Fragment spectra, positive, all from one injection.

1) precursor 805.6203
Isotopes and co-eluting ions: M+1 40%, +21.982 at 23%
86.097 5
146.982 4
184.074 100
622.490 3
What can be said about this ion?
Tentative composition C45H87N2NaO6P+. The call may need more than this one scan. Retention 8.7 min. CE 27.5.
Peak assignments: 146.982 C2H5NaO4P+ | 86.097 C5H12N+

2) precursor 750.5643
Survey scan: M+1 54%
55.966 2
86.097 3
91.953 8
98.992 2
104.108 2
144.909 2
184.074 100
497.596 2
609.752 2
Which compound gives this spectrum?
The ion is C40H81NO9P+. Class: Glycerophospholipids. This scan alone may not settle the call. Retention 8.3 min. CE 27.5.
Peak assignments: 184.074 C5H15NO4P+

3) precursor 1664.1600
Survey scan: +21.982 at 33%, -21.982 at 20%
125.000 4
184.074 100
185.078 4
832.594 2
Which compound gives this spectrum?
Lipid PC 40:7 (C48H82NO8P, [2M+H]+); chains and positions are not fixed. This ion alone may not settle the call. Retention 8.6 min. CE 27.5.
Peak assignments: 184.074 C5H15NO4P+

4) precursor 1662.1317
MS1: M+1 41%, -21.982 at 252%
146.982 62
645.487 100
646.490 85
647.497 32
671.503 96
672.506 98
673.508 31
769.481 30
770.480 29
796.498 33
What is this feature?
Tentative composition C94H164N2NaO16P2+. This ion alone may not settle the call. Some main peaks are unassigned, so the spectrum may be mixed. Retention 8.6 min. CE 27.5.

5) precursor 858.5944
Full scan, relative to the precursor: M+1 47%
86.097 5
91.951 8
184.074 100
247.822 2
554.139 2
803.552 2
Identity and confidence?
Ion C50H85NO8P+, likely [M+H]+ of C50H84NO8P; structure open. Class: Glycerophospholipids. This scan alone may not settle the call. Retention 8.4 min. CE 27.5.
Peak assignments: 184.074 C5H15NO4P+ | 86.097 C5H12N+

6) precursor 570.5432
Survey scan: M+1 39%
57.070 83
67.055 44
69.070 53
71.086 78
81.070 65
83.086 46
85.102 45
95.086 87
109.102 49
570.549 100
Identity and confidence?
Candidate ion formulas, none certain: C35H72NO4+ 0.56. If C35H72NO4+: fragments: 109.102 C8H13+, 95.086 C7H11+, 85.102 C6H13+, 83.086 C6H11+, 81.070 C6H9+, 71.086 C5H11+, 69.070 C5H9+, 67.055 C5H7+, 57.070 C4H9+. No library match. Retention 8.5 min. CE 27.5.

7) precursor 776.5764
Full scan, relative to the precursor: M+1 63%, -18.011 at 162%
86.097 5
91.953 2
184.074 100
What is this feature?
Likely the lipid PC 34:1;O (C42H82NO9P, [M+H]+). Retention 8.5 min. CE 27.5.
Peak assignments: 184.074 C5H15NO4P+ | 86.097 C5H12N+

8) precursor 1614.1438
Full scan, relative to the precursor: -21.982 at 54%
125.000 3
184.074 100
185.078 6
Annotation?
Tentative composition C90H164N2NaO16P2+. Retention 8.8 min. CE 27.5.

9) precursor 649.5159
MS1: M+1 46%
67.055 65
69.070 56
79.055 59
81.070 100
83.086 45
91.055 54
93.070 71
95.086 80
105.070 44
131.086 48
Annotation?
Ion C43H69O4+, likely [M+H-H2O]+ of C43H70O5; structure open. Class: Glycerolipids. Retention 8.3 min. CE 27.5.
Peak assignments: 131.086 C10H11+ | 105.070 C8H9+ | 95.086 C7H11+ | 93.070 C7H9+ | 91.055 C7H7+ | 83.086 C6H11+ | 81.070 C6H9+ | 79.055 C6H7+ | 69.070 C5H9+ | 67.055 C5H7+

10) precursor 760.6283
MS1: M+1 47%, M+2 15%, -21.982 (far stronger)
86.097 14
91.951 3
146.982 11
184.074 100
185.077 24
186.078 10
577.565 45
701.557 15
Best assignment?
Neutral losses: C3H9N to 701.557. Small ions: 86.097 C5H12N+. No confident formula. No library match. Retention 8.7 min. CE 27.5.

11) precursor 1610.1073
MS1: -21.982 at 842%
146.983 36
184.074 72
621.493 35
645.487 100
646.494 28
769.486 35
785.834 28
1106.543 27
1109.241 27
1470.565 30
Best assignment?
Tentative composition C90H160N2NaO16P2+. This ion alone may not settle the call. Some main peaks are unassigned, so the spectrum may be mixed. Retention 8.4 min. CE 27.5.

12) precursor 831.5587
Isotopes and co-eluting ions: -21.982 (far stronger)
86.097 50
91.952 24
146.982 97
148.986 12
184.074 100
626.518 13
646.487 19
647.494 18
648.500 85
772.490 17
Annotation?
Neutral losses: C3H9N to 772.490. Small ions: 86.097 C5H12N+. No confident formula. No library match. Retention 8.4 min. CE 27.5.

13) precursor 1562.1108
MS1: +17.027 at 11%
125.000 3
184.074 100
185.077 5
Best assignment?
Tentative composition C86H160N2NaO16P2+. Retention 8.4 min. CE 27.5.

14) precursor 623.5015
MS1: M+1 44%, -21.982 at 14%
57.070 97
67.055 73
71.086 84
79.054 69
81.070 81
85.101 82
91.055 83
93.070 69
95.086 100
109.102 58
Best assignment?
Tentative composition C41H67O4+. Retention 8.7 min. CE 27.5.
Peak assignments: 109.102 C8H13+ | 95.086 C7H11+ | 93.070 C7H9+ | 91.055 C7H7+ | 85.101 C6H13+ | 81.070 C6H9+ | 79.054 C6H7+ | 71.086 C5H11+ | 67.055 C5H7+ | 57.070 C4H9+

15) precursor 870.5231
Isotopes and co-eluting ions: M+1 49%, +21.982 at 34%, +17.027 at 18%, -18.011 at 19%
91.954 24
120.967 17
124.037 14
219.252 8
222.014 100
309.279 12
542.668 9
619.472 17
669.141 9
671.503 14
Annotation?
No confident formula. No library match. Retention 8.3 min. CE 27.5.

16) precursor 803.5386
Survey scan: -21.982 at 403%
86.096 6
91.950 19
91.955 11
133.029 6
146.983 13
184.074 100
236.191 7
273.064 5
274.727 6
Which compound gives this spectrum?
Tentative composition C44H78NNaO8P+. Class: Glycerophospholipids. What was isolated is the M+1 isotope of that ion. Retention 8.3 min. CE 27.5.

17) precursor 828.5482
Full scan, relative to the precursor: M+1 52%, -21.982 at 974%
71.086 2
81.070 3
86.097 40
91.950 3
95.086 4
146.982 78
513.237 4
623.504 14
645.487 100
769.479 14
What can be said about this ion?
Ion C46H80NNaO8P+, likely [M+Na]+ of C46H80NO8P; structure open. Class: Glycerophospholipids. Retention 8.3 min. CE 27.5.
Peak assignments: 769.479 C43H71NaO8P+ loss of C3H9N | 146.982 C2H5NaO4P+ | 95.086 C7H11+ | 86.097 C5H12N+

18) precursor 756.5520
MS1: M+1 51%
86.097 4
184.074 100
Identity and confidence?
Ion C42H79NO8P+, likely [M+H]+ of C42H78NO8P; structure open. Class: Glycerophospholipids. Retention 8.4 min. CE 27.5.
Peak assignments: 184.074 C5H15NO4P+

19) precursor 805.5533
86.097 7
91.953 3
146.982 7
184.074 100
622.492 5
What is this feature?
A weak lead: PC 38:7, C46H78NO8P, [M+H]+. What was isolated is the M+1 isotope of that ion. The spectrum may be mixed. Retention 8.7 min. CE 27.5.

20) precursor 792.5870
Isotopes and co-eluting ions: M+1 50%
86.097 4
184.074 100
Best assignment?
Likely the lipid PC O-38:6 (C46H82NO7P, [M+H]+). Retention 8.7 min. CE 27.5.
Peak assignments: 184.074 C5H15NO4P+

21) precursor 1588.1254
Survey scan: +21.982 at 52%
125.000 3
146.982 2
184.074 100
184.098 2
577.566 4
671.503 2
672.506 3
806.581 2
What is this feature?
Tentative composition C90H161N2O16P2+. Retention 8.6 min. CE 27.5.
Peak assignments: 184.074 C5H15NO4P+

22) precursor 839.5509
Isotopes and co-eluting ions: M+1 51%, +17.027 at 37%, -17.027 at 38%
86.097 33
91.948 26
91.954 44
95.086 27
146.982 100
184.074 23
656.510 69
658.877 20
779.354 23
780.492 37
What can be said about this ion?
Small ions: 95.086 C7H11+, 86.097 C5H12N+. No confident formula. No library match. Retention 8.2 min. CE 27.5.

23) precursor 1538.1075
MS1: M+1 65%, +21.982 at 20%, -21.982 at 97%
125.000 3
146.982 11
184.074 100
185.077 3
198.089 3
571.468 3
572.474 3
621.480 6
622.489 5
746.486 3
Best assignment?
Lipid PC 34:2 (C42H80NO8P, [2M+Na]+); chains and positions are not fixed. This ion alone may not settle the call. Retention 8.7 min. CE 27.5.
Peak assignments: 146.982 C2H5NaO4P+

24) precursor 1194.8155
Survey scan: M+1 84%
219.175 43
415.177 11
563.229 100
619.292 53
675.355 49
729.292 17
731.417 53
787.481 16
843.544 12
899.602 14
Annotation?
Tentative composition C73H112NO12+. Retention 8.4 min. CE 27.5.
Peak assignments: 899.602 C56H83O9+ | 843.544 C52H75O9+ | 787.481 C48H67O9+ | 731.417 C44H59O9+ | 729.292 C41H45O12+ | 675.355 C40H51O9+ | 415.177 C23H27O7+ | 219.175 C15H23O+

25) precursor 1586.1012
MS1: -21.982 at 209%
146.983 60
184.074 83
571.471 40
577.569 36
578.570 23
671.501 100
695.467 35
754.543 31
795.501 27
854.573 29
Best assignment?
Tentative composition C88H160N2NaO16P2+. This ion alone may not settle the call. Some main peaks are unassigned, so the spectrum may be mixed. Retention 8.7 min. CE 27.5.

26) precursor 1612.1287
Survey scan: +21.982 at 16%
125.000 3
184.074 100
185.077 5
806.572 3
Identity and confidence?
A weak lead: PC 38:6, C46H80NO8P, [2M+H]+. This ion alone may not settle the call. Retention 8.4 min. CE 27.5.
Peak assignments: 184.074 C5H15NO4P+

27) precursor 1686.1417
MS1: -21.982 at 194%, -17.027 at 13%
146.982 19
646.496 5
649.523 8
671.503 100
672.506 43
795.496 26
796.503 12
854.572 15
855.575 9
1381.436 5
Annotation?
Tentative composition C96H164N2NaO16P2+. This ion alone may not settle the call. Some main peaks are unassigned, so the spectrum may be mixed. Retention 8.7 min. CE 27.5.

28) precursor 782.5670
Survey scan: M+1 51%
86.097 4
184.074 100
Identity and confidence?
Ion C44H81NO8P+, likely [M+H]+ of C44H80NO8P; structure open. Class: Glycerophospholipids. Retention 8.6 min. CE 27.5.
Peak assignments: 184.074 C5H15NO4P+ | 86.097 C5H12N+

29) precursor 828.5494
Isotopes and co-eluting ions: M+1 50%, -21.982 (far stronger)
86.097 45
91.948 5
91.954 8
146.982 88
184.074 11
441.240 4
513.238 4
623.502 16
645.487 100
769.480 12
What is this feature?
Ion C46H80NNaO8P+, likely [M+Na]+ of C46H80NO8P; structure open. Class: Glycerophospholipids. Retention 8.7 min. CE 27.5.
Peak assignments: 769.480 C43H71NaO8P+ loss of C3H9N | 513.238 C27H39NaO6P+ | 146.982 C2H5NaO4P+ | 86.097 C5H12N+

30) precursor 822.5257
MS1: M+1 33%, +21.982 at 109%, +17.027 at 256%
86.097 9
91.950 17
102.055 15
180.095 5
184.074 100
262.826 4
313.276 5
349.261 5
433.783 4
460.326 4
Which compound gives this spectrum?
Tentative composition C45H77NO10P+. Retention 8.3 min. CE 27.5.
Peak assignments: 460.326 C24H46NO7+ | 349.261 C18H37O6+ | 313.276 C19H37O3+ | 184.074 C5H15NO4P+ | 102.055 C4H8NO2+ | 86.097 C5H12N+

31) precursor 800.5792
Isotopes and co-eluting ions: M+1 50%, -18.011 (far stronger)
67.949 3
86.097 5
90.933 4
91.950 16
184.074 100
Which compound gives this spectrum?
Likely the lipid PC 36:3;O (C44H82NO9P, [M+H]+). Retention 8.3 min. CE 27.5.
Peak assignments: 184.074 C5H15NO4P+ | 86.097 C5H12N+

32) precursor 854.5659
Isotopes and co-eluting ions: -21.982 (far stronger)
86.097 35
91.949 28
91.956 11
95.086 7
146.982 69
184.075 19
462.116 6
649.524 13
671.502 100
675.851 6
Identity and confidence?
Ion C48H82NNaO8P+, likely [M+Na]+ of C48H82NO8P; structure open. Retention 8.4 min. CE 27.5.
Peak assignments: 146.982 C2H5NaO4P+ | 95.086 C7H11+ | 86.097 C5H12N+

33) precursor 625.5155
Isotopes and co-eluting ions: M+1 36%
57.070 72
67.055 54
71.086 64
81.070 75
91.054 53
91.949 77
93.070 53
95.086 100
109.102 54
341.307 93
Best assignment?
Tentative composition C41H69O4+. Retention 8.6 min. CE 27.5.
Peak assignments: 341.307 C21H41O3+ | 109.102 C8H13+ | 95.086 C7H11+ | 93.070 C7H9+ | 91.054 C7H7+ | 81.070 C6H9+ | 71.086 C5H11+ | 67.055 C5H7+ | 57.070 C4H9+

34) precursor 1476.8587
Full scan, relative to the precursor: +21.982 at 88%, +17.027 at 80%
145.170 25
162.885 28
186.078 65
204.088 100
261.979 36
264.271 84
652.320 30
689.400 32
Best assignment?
Ion C73H126N3O27+, likely [M+H]+ of C73H125N3O27; structure open. This scan alone may not settle the call. Retention 8.2 min. CE 27.5.
Peak assignments: 264.271 C18H34N+ | 204.088 C8H14NO5+ | 186.078 C8H12NO4+ | 145.170 C8H21N2+

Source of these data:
Organism: Mus musculus
Instrument: Thermo Q Exactive Orbitrap
Study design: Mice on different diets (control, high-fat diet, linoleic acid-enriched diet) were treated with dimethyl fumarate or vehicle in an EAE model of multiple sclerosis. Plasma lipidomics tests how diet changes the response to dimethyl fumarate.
Treatment: vehicle
Medium: control diet
Material: blood plasma
Sample: chromatography: Reversed phase; Thermo Acclaim C30 (150 x 2.1mm,3um)
Project: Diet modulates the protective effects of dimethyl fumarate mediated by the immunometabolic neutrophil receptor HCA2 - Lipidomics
